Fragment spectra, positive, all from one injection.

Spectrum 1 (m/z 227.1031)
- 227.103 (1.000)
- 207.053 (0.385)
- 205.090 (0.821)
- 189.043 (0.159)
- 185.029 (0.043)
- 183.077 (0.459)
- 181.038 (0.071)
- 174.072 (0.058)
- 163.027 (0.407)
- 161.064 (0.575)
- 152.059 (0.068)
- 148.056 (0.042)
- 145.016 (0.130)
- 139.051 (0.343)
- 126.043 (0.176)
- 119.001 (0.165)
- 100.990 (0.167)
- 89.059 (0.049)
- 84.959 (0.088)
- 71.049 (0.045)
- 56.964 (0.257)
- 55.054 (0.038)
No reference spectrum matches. No formula scored well. Fragments with one fitting formula: 89.059 C4H9O2+, 71.049 C4H7O+. Observed at 9.8 min.

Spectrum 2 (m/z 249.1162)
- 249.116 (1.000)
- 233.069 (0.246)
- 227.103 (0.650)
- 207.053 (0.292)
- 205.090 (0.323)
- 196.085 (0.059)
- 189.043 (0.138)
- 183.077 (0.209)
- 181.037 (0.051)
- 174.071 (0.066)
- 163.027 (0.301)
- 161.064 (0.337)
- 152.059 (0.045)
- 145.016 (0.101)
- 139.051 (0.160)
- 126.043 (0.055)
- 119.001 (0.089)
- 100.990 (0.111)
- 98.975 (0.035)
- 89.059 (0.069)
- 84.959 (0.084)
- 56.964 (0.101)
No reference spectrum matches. No formula scored well. Fragments with one fitting formula: 89.059 C4H9O2+. Observed at 10.3 min.

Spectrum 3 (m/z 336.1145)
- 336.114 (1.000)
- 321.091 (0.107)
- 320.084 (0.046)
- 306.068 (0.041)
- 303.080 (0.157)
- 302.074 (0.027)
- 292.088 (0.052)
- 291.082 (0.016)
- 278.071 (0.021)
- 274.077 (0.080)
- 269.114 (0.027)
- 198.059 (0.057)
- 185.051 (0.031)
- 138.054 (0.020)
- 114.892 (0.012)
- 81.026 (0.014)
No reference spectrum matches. Tentative formulas, best first: C18H20ClFNO2+, score 0.38. Fragments with one fitting formula: 138.054 C7H8NO2+. Observed at 10.8 min.

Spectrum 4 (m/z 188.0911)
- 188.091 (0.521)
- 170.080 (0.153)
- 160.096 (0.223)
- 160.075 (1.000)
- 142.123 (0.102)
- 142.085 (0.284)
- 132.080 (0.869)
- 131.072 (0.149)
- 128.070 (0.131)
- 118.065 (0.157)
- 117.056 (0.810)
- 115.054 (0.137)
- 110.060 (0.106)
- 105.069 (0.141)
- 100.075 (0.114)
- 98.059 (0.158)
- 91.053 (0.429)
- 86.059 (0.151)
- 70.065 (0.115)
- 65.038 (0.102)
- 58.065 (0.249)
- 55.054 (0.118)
C8H14NO4+; most likely C8H13NO4 as [M+H]+. No structure assigned. Estimated probability 0.74. Observed at 10.9 min.
Annotated peaks: m/z 188.091 precursor | m/z 170.080 C8H12NO3+ loss of H2O | m/z 160.096 C7H14NO3+ loss of CO | m/z 142.085 C7H12NO2+ loss of CH2O2 | m/z 128.070 C6H10NO2+ loss of C2H4O2 | m/z 117.056 C8H7N+• | m/z 110.060 C6H8NO+ loss of C2H6O3 | m/z 100.075 C5H10NO+ loss of C3H4O3 | m/z 98.059 C5H8NO+ loss of C3H6O3 | m/z 91.053 C7H7+ loss of CH7NO4 | m/z 86.059 C4H8NO+ | m/z 70.065 C4H8N+ | m/z 65.038 C5H5+ | m/z 58.065 C3H8N+ | m/z 55.054 C4H7+

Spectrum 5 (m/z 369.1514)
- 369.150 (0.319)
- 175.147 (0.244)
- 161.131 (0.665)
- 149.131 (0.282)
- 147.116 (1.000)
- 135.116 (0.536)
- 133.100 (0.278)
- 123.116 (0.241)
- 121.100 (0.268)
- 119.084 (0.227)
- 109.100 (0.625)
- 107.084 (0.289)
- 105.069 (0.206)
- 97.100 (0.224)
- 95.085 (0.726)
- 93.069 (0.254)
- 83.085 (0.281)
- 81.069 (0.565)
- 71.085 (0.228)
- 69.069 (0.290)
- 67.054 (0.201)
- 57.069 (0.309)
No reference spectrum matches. Tentative formulas, best first: C16H26NaO8+, score 0.13. Fragments with one fitting formula: 161.131 C12H17+, 149.131 C11H17+, 147.116 C11H15+, 135.116 C10H15+, 133.100 C10H13+, 123.116 C9H15+, 121.100 C9H13+, 119.084 C9H11+, 109.100 C8H13+, 107.084 C8H11+, 105.069 C8H9+, 97.100 C7H13+, 95.085 C7H11+, 93.069 C7H9+, 83.085 C6H11+, 81.069 C6H9+, 71.085 C5H11+, 69.069 C5H9+, 67.054 C5H7+, 57.069 C4H9+. Observed at 10.9 min.

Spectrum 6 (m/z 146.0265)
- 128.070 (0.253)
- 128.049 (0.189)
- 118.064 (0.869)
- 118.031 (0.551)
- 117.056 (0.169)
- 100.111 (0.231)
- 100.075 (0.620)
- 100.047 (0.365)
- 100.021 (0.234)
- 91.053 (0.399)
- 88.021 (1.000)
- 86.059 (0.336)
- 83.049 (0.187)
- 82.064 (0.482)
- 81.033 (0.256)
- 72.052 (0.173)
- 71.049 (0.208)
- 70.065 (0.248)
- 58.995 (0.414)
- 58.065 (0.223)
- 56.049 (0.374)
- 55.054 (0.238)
C5H8NO2S+; most likely C5H7NO2S as [M+H]+. No structure assigned. Estimated probability 0.77. Observed at 10.9 min.
Possible structures for C5H7NO2S [M+H]+ (probability): 2-oxo-2-(1,3-thiazolidin-4-yl)acetaldehyde, O=CC(=O)C1CSCN1 6% | 2-oxo-2-(1,3-thiazolidin-5-yl)acetaldehyde, O=CC(=O)C1CNCS1 6% | something else 88%
Annotated peaks: m/z 118.031 C4H8NOS+ loss of CO | m/z 100.021 C4H6NS+ loss of CH2O2 | m/z 88.021 C3H6NS+ loss of C2H2O2 | m/z 86.059 C4H8NO+ loss of COS | m/z 83.049 C5H7O+ loss of HNOS | m/z 82.064 C5H8N+ loss of O2S | m/z 81.033 C5H5O+ loss of H3NOS | m/z 71.049 C4H7O+ loss of CHNOS | m/z 70.065 C4H8N+ loss of CO2S | m/z 58.995 C2H3S+ loss of C3H5NO2 | m/z 58.065 C3H8N+ loss of C2O2S | m/z 56.049 C3H6N+ loss of C2H2O2S | m/z 55.054 C4H7+ loss of CHNO2S

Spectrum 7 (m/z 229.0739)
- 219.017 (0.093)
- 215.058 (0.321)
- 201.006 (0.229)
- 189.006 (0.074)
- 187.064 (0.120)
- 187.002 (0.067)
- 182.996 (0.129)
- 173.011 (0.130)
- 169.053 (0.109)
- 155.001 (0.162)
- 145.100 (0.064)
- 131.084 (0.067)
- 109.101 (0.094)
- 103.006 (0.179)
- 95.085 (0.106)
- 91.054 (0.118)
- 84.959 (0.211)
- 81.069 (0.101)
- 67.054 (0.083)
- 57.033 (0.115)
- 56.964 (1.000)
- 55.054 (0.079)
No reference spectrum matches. No formula scored well. Neutral losses: C2H2O to 187.064, C4H8 to 173.011, C2H4O2 to 169.053. Fragments with one fitting formula: 109.101 C8H13+, 95.085 C7H11+, 91.054 C7H7+, 81.069 C6H9+, 67.054 C5H7+, 57.033 C3H5O+, 55.054 C4H7+. Observed at 11.0 min.

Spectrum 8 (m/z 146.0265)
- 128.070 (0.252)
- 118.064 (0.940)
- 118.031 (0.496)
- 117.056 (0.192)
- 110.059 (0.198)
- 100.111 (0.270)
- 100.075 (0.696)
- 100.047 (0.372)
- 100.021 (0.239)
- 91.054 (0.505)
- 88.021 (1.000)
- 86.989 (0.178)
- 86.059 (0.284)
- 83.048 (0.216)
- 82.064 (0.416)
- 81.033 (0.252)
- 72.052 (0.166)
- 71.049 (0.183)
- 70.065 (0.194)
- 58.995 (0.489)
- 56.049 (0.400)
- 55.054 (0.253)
C5H8NO2S+; most likely C5H7NO2S as [M+H]+. No structure assigned. Estimated probability 0.77. Observed at 11.4 min.
Possible structures for C5H7NO2S [M+H]+ (probability): 2-oxo-2-(1,3-thiazolidin-4-yl)acetaldehyde, O=CC(=O)C1CSCN1 6% | 2-oxo-2-(1,3-thiazolidin-5-yl)acetaldehyde, O=CC(=O)C1CNCS1 6% | something else 88%
Annotated peaks: m/z 118.031 C4H8NOS+ loss of CO | m/z 100.021 C4H6NS+ loss of CH2O2 | m/z 88.021 C3H6NS+ loss of C2H2O2 | m/z 86.989 C3H3OS+ loss of C2H5NO | m/z 86.059 C4H8NO+ loss of COS | m/z 83.048 C5H7O+ loss of HNOS | m/z 82.064 C5H8N+ loss of O2S | m/z 81.033 C5H5O+ loss of H3NOS | m/z 71.049 C4H7O+ loss of CHNOS | m/z 70.065 C4H8N+ loss of CO2S | m/z 58.995 C2H3S+ loss of C3H5NO2 | m/z 56.049 C3H6N+ loss of C2H2O2S | m/z 55.054 C4H7+ loss of CHNO2S

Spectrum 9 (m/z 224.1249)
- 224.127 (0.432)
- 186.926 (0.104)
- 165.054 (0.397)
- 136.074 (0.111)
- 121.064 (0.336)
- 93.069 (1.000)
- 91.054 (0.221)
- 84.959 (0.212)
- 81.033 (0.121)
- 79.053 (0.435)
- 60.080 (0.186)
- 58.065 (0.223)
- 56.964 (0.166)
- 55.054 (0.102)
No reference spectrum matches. No formula scored well. Fragments with one fitting formula: 136.074 C8H10NO+, 60.080 C3H10N+, 58.065 C3H8N+, 55.054 C4H7+. Observed at 11.8 min.

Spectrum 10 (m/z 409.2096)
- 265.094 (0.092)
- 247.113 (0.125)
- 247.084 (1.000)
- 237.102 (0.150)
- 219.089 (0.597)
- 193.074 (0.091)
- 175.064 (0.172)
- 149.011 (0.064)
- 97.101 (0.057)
Likely metal adduct ion. Estimated probability 0.62. Observed at 11.9 min.

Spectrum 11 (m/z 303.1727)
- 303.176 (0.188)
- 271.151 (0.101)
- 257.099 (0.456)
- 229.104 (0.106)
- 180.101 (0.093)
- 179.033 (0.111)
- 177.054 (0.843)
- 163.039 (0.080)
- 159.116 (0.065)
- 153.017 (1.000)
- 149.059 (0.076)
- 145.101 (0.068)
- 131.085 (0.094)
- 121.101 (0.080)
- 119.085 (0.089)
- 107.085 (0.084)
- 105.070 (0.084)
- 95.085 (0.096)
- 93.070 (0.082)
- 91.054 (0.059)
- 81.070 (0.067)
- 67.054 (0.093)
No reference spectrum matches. No formula scored well. Fragments with one fitting formula: 145.101 C11H13+, 131.085 C10H11+, 121.101 C9H13+, 119.085 C9H11+, 107.085 C8H11+, 105.070 C8H9+, 95.085 C7H11+, 93.070 C7H9+, 91.054 C7H7+, 81.070 C6H9+, 67.054 C5H7+. Observed at 12.1 min.

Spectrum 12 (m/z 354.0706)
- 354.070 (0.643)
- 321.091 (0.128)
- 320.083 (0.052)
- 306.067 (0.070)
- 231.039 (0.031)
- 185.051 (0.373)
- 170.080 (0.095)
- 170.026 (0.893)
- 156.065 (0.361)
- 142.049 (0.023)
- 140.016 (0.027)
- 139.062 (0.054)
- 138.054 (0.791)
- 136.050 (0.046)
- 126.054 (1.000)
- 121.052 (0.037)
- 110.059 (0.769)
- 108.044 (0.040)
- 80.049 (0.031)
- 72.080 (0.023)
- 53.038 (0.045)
[M+H]+ of C15H13F2N3O3S, probably 4'-O-Demethyl pantoprazole sulfide, COc1c(CSc2nc3ccc(OC(F)F)cc3[nH]2)[nH]ccc1=O. Estimated probability 0.71. Observed at 12.2 min.
Possible structures for C15H13F2N3O3S [M+H]+ (probability): 4'-O-Demethyl pantoprazole sulfide, COc1c(CSc2nc3ccc(OC(F)F)cc3[nH]2)[nH]ccc1=O 71% | something else 29%
Annotated peaks: m/z 354.070 precursor | m/z 321.091 C15H13F2N3O3+• | m/z 320.083 C15H12F2N3O3+ loss of H2S | m/z 306.067 C14H10F2N3O3+ loss of CH4S | m/z 185.051 C8H7F2N2O+ | m/z 53.038 C4H5+

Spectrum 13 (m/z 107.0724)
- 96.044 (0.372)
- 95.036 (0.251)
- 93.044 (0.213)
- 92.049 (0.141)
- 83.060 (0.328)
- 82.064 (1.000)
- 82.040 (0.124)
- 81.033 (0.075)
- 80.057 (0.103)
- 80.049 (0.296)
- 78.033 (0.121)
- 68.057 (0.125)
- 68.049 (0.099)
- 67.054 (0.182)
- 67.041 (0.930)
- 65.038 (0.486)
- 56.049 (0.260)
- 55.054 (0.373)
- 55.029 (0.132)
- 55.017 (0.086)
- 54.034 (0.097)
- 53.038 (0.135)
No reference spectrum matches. No formula scored well. Fragments with one fitting formula: 92.049 C6H6N+, 80.049 C5H6N+, 78.033 C5H4N+, 68.049 C4H6N+, 67.054 C5H7+, 65.038 C5H5+, 54.034 C3H4N+, 53.038 C4H5+. Observed at 12.3 min.

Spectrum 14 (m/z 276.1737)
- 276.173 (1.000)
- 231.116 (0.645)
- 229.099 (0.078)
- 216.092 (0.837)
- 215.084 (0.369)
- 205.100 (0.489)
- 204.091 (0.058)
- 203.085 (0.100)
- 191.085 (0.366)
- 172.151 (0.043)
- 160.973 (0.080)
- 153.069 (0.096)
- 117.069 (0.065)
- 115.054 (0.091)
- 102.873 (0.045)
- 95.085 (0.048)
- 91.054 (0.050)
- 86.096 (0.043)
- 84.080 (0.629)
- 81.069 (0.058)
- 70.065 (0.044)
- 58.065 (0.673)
[M+H]+ of C20H21N, probably cyclobenzaprine, CN(C)CCC=C1c2ccccc2C=Cc2ccccc21. Likely class: Dibenzocycloheptenes. Estimated probability 0.76. Observed at 12.3 min.
Possible structures for C20H21N [M+H]+ (probability): cyclobenzaprine, CN(C)CCC=C1c2ccccc2C=Cc2ccccc21 76% | something else 24%
Annotated peaks: m/z 276.173 precursor | m/z 231.116 C18H15+ loss of C2H7N | m/z 216.092 C17H12+• | m/z 205.100 C16H13+ loss of C4H9N | m/z 191.085 C15H11+ loss of C5H11N | m/z 153.069 C12H9+ | m/z 117.069 C9H9+ | m/z 115.054 C9H7+ | m/z 95.085 C7H11+ | m/z 91.054 C7H7+ benzyl/tropylium | m/z 86.096 C5H12N+ | m/z 84.080 C5H10N+ | m/z 81.069 C6H9+ | m/z 70.065 C4H8N+ | m/z 58.065 C3H8N+ dimethyliminium

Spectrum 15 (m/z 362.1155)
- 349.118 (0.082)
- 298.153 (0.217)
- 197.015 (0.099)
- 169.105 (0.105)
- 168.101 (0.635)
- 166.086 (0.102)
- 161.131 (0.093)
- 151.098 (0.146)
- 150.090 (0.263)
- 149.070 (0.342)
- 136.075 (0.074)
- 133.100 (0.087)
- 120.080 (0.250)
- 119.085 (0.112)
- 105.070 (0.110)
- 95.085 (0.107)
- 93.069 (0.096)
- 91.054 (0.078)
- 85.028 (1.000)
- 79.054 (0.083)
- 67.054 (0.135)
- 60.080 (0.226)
[M+H]+ of C17H19N3O4S; best candidate, uncertain: Omeprazole sulfone, COc1ccc2nc(S(=O)(=O)Cc3ncc(C)c(OC)c3C)[nH]c2c1. Estimated probability 0.52. Observed at 12.3 min.
Possible structures for C17H19N3O4S [M+H]+ (probability): Omeprazole sulfone, COc1ccc2nc(S(=O)(=O)Cc3ncc(C)c(OC)c3C)[nH]c2c1 52% | COc1ccc2[nH]c(S(=O)Cc3ncc(C)c(OC)c3C)nc2c1O 4% | something else 44%
Annotated peaks: m/z 298.153 C17H20N3O2+ loss of O2S | m/z 168.101 C9H14NO2+ | m/z 166.086 C9H12NO2+ | m/z 161.131 C12H17+ | m/z 151.098 C9H13NO+• | m/z 150.090 C9H12NO+ | m/z 149.070 C8H9N2O+ | m/z 136.075 C8H10NO+ | m/z 133.100 C10H13+ | m/z 120.080 C8H10N+ | m/z 119.085 C9H11+ | m/z 105.070 C8H9+ | m/z 95.085 C7H11+ | m/z 93.069 C7H9+ | m/z 91.054 C7H7+ | m/z 85.028 C4H5O2+ | m/z 79.054 C6H7+ | m/z 67.054 C5H7+ | m/z 60.080 C3H10N+

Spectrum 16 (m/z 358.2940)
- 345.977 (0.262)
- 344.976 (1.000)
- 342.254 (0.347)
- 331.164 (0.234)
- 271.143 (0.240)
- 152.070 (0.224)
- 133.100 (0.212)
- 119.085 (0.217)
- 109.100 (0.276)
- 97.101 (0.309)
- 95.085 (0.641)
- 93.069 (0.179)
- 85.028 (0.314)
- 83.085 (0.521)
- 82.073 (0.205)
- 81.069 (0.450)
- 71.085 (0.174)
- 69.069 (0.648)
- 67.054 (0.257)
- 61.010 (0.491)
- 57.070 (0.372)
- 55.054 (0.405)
Tentative composition C20H40NO4+. Estimated probability 0.53. Observed at 12.4 min.
Annotated peaks: m/z 152.070 C8H10NO2+ | m/z 133.100 C10H13+ | m/z 119.085 C9H11+ | m/z 109.100 C8H13+ | m/z 97.101 C7H13+ | m/z 95.085 C7H11+ | m/z 93.069 C7H9+ | m/z 85.028 C4H5O2+ | m/z 83.085 C6H11+ | m/z 81.069 C6H9+ | m/z 71.085 C5H11+ | m/z 69.069 C5H9+ | m/z 67.054 C5H7+ | m/z 57.070 C4H9+ | m/z 55.054 C4H7+

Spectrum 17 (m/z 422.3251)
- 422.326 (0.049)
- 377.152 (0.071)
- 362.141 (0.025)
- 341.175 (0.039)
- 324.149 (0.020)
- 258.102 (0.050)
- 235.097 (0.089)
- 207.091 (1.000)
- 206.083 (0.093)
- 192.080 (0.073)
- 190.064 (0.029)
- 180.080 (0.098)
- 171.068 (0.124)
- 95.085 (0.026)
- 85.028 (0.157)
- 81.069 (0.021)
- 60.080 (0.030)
Tentative composition C25H44NO4+. Observed at 12.4 min.

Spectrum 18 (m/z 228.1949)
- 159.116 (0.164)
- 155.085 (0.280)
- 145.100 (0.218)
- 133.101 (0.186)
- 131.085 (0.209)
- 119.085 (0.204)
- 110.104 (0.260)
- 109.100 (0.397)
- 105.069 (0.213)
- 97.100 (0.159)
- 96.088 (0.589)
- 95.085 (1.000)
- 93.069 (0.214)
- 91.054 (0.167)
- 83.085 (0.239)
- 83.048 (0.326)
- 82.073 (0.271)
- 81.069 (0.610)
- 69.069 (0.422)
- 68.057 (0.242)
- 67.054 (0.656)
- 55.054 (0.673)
Tentative composition C13H26NO2+. Estimated probability 0.83. Observed at 12.5 min.
Annotated peaks: m/z 133.101 C10H13+ loss of C3H13NO2 | m/z 119.085 C9H11+ | m/z 109.100 C8H13+ | m/z 105.069 C8H9+ | m/z 97.100 C7H13+ | m/z 95.085 C7H11+ | m/z 93.069 C7H9+ | m/z 91.054 C7H7+ | m/z 83.085 C6H11+ | m/z 83.048 C5H7O+ | m/z 81.069 C6H9+ | m/z 69.069 C5H9+ | m/z 67.054 C5H7+ | m/z 55.054 C4H7+

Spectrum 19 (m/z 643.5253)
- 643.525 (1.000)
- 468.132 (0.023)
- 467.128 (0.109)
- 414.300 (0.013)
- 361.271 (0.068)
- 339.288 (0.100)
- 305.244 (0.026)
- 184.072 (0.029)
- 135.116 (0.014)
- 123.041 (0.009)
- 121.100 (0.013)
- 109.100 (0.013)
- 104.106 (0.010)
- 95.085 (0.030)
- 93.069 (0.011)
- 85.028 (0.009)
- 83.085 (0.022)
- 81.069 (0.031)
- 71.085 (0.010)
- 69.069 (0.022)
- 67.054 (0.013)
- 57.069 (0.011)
Composition C39H72NaO5+; not identified further. Likely class: Glycerolipids. Estimated probability 0.96. Observed at 12.6 min.
Annotated peaks: m/z 643.525 precursor | m/z 361.271 C23H37O3+ | m/z 339.288 C21H39O3+ | m/z 184.072 C9H12O4+• | m/z 135.116 C10H15+ | m/z 123.041 C5H8NaO2+ | m/z 121.100 C9H13+ | m/z 109.100 C8H13+ | m/z 95.085 C7H11+ | m/z 93.069 C7H9+ | m/z 85.028 C4H5O2+ | m/z 83.085 C6H11+ | m/z 81.069 C6H9+ | m/z 71.085 C5H11+ | m/z 69.069 C5H9+ | m/z 67.054 C5H7+ | m/z 57.069 C4H9+

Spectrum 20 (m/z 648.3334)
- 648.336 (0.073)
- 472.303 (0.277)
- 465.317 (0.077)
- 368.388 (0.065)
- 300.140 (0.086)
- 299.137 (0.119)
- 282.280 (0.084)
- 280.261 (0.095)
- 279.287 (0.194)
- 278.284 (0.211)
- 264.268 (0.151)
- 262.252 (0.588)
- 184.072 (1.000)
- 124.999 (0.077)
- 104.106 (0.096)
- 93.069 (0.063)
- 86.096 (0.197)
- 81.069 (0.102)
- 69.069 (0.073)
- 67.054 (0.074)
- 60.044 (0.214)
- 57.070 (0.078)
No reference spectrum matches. Tentative formulas, best first: C32H51NNaO11+, score 0.12. Fragments with one fitting formula: 104.106 C5H14NO+, 93.069 C7H9+, 86.096 C5H12N+, 81.069 C6H9+, 69.069 C5H9+, 67.054 C5H7+, 60.044 C2H6NO+, 57.070 C4H9+. Observed at 12.6 min.

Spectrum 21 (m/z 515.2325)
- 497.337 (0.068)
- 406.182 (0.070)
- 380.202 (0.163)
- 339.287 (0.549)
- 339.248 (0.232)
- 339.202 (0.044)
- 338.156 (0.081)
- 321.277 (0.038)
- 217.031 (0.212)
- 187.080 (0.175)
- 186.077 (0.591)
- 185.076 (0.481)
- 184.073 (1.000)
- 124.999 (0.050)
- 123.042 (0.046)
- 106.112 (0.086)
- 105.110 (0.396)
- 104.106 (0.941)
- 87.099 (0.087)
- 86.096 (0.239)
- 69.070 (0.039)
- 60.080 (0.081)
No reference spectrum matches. No formula scored well. Fragments with one fitting formula: 104.106 C5H14NO+, 86.096 C5H12N+, 60.080 C3H10N+. Observed at 12.6 min.

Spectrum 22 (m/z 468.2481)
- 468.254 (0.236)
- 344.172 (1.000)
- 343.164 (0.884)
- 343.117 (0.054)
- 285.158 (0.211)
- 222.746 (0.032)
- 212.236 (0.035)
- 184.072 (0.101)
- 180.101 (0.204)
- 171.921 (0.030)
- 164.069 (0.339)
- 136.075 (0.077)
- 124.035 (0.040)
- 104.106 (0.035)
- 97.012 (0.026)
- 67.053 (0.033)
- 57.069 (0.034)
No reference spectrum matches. Tentative formulas, best first: C26H34N3O5+, score 0.83. The first would be C26H33N3O5 as [M+H]+. Assuming C26H34N3O5+: fragments: 343.164 C19H23N2O4+, 285.158 C17H21N2O2+, 180.101 C10H14NO2+, 164.069 C9H10NO2+, 136.075 C8H10NO+. Observed at 12.6 min.

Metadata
Sample origin: Homo sapiens
Mass spectrometer: Orbitrap Fusion Lumos
Preparation in this study: Plasma protein precipitation with cold ethanol, reconstituted; Vanquish UPLC, Acquity HSS T3 C18 column, 350 uL/min, 45 C; Orbitrap Fusion Lumos, positive mode.
Material: plasma (NIST RM 8231 suite)
Extract: cold ethanol protein precipitation
Method: C18 HSS T3, positive mode
Group: suite 1 material C
Title: RM 8231 Frozen Human Plasma Suite for Metabolomics (Fusion Lumos)
MassIVE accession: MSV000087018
